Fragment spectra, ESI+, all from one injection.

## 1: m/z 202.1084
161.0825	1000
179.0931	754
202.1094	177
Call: The ion is C10H12N5+. A better scan would help confirm this. (p = 0.92). Observed at 0.5 min.
Peak formulas, by exact mass: 202.1094 precursor; 161.0825 C8H9N4+

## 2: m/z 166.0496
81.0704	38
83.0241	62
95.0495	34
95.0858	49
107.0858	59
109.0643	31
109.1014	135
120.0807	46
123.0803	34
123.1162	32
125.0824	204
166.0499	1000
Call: Ion formula probably C8H8NO3+. Another ion of the same compound would help confirm this. Observed at 0.5 min.

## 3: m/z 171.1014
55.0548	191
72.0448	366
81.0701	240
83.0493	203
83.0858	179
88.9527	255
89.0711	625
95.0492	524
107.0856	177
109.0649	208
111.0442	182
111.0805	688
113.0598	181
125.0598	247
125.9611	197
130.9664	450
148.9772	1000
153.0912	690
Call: C9H15O3+; most likely C9H14O3 as [M+H]+. No structure assigned. (p = 0.97). Observed at 0.6 min.
Peak formulas, by exact mass: 153.0912 C9H13O2+; 125.0598 C7H9O2+; 113.0598 C6H9O2+; 111.0805 C7H11O+; 111.0442 C6H7O2+; 109.0649 C7H9O+; 107.0856 C8H11+; 95.0492 C6H7O+; 83.0858 C6H11+; 83.0493 C5H7O+; 81.0701 C6H9+; 55.0548 C4H7+

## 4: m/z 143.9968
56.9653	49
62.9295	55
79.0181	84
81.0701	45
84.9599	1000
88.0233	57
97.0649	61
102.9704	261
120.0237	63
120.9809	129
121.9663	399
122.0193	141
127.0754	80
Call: Reads as inorganic or metal-containing ion. (p = 0.80). Observed at 0.6 min.

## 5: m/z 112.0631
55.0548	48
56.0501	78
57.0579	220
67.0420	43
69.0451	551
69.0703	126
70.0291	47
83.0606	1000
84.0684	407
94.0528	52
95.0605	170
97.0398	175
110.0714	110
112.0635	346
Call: Mass differences fit CO to 84.0684. Small ions: 97.0398 C4H5N2O+, 95.0605 C5H7N2+, 83.0606 C4H7N2+, 69.0451 C3H5N2+, 56.0501 C3H6N+. No confident formula. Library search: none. Observed at 0.1 min.

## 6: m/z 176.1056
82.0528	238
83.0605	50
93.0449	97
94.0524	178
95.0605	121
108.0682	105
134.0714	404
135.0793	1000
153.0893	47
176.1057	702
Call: Ion formula probably C9H15NNaO+. Another ion of the same compound would help confirm this. Observed at 0.4 min.

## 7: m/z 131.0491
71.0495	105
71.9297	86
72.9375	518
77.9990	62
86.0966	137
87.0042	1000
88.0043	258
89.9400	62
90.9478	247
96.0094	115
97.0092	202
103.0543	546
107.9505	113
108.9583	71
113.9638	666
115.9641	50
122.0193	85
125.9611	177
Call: Mass differences fit CO to 103.0543. Small ions: 103.0543 C8H7+. No confident formula. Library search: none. Observed at 0.5 min.

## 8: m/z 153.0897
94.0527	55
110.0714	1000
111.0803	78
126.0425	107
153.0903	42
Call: C9H13O2+; most likely C9H12O2 as [M+H]+. No structure assigned. Observed at 0.4 min.

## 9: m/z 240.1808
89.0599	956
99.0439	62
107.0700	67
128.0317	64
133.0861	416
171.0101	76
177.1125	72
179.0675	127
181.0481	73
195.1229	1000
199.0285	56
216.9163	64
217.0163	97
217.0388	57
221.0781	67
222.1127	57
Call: [M+NH4]+ of C10H22O5; best candidate, uncertain: 3,6,9,12-Tetraoxatetradecan-1-ol, CCOCCOCCOCCOCCO. (p = 0.69). Observed at 0.6 min.
Candidates for C10H22O5 [M+NH4]+, with the chance of each: 3,6,9,12-Tetraoxatetradecan-1-ol, CCOCCOCCOCCOCCO (69%); something else (31%)
Peak formulas, by exact mass: 195.1229 C8H19O5+; 177.1125 C8H17O4+; 107.0700 C4H11O3+; 99.0439 C5H7O2+; 89.0599 C4H9O2+

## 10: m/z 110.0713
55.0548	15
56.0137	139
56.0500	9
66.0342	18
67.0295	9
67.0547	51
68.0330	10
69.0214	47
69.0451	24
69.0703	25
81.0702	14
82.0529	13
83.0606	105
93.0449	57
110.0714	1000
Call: C5H8N3+; most likely C5H7N3 as [M+H]+. No structure assigned. Observed at 0.5 min.

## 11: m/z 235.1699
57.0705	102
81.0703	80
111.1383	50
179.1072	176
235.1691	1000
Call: C15H23O2+; most likely C15H22O2 as [M+H]+. No structure assigned. (p = 0.84). Observed at 0.3 min.
Candidates for C15H22O2 [M+H]+, with the chance of each: 3,5-Ditert-butyl-4-hydroxybenzaldehyde, CC(C)(C)c1cc(C=O)cc(C(C)(C)C)c1O (34%); 1-(3-ethyl-4-methoxyphenyl)-3,3-dimethylbutan-1-one, CCc1cc(C(=O)CC(C)(C)C)ccc1OC (12%); 3,5-Di-tert-butylsalicylaldehyde, CC(C)(C)c1cc(C=O)c(O)c(C(C)(C)C)c1 (6%); something else (48%)
Peak formulas, by exact mass: 235.1691 precursor; 179.1072 C11H15O2+; 81.0703 C6H9+; 57.0705 C4H9+

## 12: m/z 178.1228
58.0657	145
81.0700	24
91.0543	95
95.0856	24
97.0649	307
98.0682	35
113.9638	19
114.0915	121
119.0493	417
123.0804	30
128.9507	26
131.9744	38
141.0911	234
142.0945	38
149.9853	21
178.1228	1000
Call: [M]+ of C11H16NO; best candidate, uncertain: trimethyl(phenacyl)azanium, C[N+](C)(C)CC(=O)c1ccccc1. (p = 0.68). Observed at 0.6 min.
Candidates for C11H16NO [M]+, with the chance of each: trimethyl(phenacyl)azanium, C[N+](C)(C)CC(=O)c1ccccc1 (68%); something else (32%)
Peak formulas, by exact mass: 178.1228 precursor; 119.0493 C8H7O+; 114.0915 C6H12NO+; 97.0649 C6H9O+; 95.0856 C7H11+; 91.0543 C7H7+; 81.0700 C6H9+; 58.0657 C3H8N+

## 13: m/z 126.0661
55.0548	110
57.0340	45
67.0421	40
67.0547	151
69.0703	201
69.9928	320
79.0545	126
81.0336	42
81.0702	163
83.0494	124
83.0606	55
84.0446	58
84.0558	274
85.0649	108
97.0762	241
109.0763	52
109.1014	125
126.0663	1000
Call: The ion is C5H8N3O+. A better scan would help confirm this. Observed at 0.3 min.

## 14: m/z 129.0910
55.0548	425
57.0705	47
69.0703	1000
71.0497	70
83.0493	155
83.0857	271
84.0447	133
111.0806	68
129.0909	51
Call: C7H13O2+; most likely C7H12O2 as [M+H]+. No structure assigned. (p = 0.87). Observed at 0.4 min.
Peak formulas, by exact mass: 129.0909 precursor; 111.0806 C7H11O+; 83.0857 C6H11+; 83.0493 C5H7O+; 71.0497 C4H7O+; 69.0703 C5H9+; 57.0705 C4H9+; 55.0548 C4H7+

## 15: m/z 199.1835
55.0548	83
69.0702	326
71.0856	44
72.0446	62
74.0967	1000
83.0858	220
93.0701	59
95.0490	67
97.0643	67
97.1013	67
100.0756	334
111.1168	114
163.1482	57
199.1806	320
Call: No confident formula. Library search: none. Observed at 0.2 min.

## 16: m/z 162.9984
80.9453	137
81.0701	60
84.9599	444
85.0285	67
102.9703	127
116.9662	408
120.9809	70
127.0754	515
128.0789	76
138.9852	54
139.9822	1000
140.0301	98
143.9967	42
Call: Reads as inorganic or metal-containing ion. A better scan would help confirm this. (p = 0.77). Observed at 0.6 min.

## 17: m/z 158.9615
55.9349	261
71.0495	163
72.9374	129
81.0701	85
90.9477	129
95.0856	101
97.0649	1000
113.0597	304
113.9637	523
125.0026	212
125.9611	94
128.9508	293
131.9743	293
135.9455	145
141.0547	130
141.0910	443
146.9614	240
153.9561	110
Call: Probably not a sample metabolite as such: iron adduct ion, FeC3H5NO3+. A better scan would help confirm this. (p = 0.95). Observed at 0.6 min.

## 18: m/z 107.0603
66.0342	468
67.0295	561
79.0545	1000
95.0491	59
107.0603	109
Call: The ion is C6H7N2+. (p = 1.00). Observed at 0.1 min.
Peak formulas, by exact mass: 107.0603 precursor; 67.0295 C3H3N2+; 66.0342 C4H4N+

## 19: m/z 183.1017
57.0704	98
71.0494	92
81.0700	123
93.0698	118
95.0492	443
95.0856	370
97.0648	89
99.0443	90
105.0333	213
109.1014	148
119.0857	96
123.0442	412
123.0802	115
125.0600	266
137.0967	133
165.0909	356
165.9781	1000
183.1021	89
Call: C10H15O3+; most likely C10H14O3 as [M+H]+. No structure assigned. (p = 0.87). Observed at 0.2 min.
Peak formulas, by exact mass: 183.1021 precursor; 165.0909 C10H13O2+; 137.0967 C9H13O+; 125.0600 C7H9O2+; 123.0442 C7H7O2+; 119.0857 C9H11+; 109.1014 C8H13+; 105.0333 C7H5O+; 99.0443 C5H7O2+; 97.0648 C6H9O+; 95.0856 C7H11+; 95.0492 C6H7O+; 93.0698 C7H9+; 81.0700 C6H9+; 71.0494 C4H7O+; 57.0704 C4H9+

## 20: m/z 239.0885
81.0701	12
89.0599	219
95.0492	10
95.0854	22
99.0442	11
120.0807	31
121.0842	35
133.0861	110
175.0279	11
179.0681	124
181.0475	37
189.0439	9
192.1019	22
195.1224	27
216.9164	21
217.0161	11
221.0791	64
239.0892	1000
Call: Mass differences fit H2O to 221.0791, C2H4O2 to 179.0681. Small ions: 120.0807 C8H10N+, 95.0854 C7H11+, 89.0599 C4H9O2+, 81.0701 C6H9+. Often a marker: 89.0599 (polyethylene glycol unit); isomers are possible. No confident formula. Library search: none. Observed at 0.6 min.

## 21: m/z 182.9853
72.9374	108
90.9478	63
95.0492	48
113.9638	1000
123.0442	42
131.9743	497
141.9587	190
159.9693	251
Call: Reads as inorganic or metal-containing ion. (p = 0.80). Observed at 0.6 min.

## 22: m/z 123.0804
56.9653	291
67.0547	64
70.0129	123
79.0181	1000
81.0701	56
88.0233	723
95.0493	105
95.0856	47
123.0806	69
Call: C8H11O+; most likely C8H10O as [M+H]+. No structure assigned. Observed at 0.6 min.

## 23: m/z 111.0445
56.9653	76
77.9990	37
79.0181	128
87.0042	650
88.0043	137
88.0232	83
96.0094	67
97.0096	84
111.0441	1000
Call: The ion is C6H7O2+. A better scan would help confirm this. Observed at 0.6 min.

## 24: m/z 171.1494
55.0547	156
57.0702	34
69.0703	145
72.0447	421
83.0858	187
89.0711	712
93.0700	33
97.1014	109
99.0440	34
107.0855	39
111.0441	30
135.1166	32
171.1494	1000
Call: C9H19N2O+; most likely C9H18N2O as [M+H]+. No structure assigned. (p = 0.89). Observed at 0.2 min.
Candidates for C9H18N2O [M+H]+, with the chance of each: 3-Cyclohexyl-1,1-dimethylurea, CN(C)C(=O)NC1CCCCC1 (31%); something else (69%)
Peak formulas, by exact mass: 171.1494 precursor; 107.0855 C8H11+; 97.1014 C7H13+; 93.0700 C7H9+; 89.0711 C3H9N2O+; 83.0858 C6H11+; 72.0447 C3H6NO+; 69.0703 C5H9+; 57.0702 C4H9+; 55.0547 C4H7+

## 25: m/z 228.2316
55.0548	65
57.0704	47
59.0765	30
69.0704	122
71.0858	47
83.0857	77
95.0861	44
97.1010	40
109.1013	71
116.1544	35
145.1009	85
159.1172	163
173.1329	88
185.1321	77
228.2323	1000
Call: The ion is C14H30NO+. (p = 0.95). Observed at 0.4 min.
Peak formulas, by exact mass: 228.2323 precursor; 109.1013 C8H13+; 97.1010 C7H13+; 95.0861 C7H11+; 83.0857 C6H11+; 71.0858 C5H11+; 69.0704 C5H9+; 57.0704 C4H9+; 55.0548 C4H7+

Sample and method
Source: Homo sapiens
MS platform: Q Exactive
Run details: method: C18 positive ESI, Q Exactive; material: vagina; extract: ethanol-water (9:1); clinical group: healthy
Project: Amerindians UrbanizationGradient
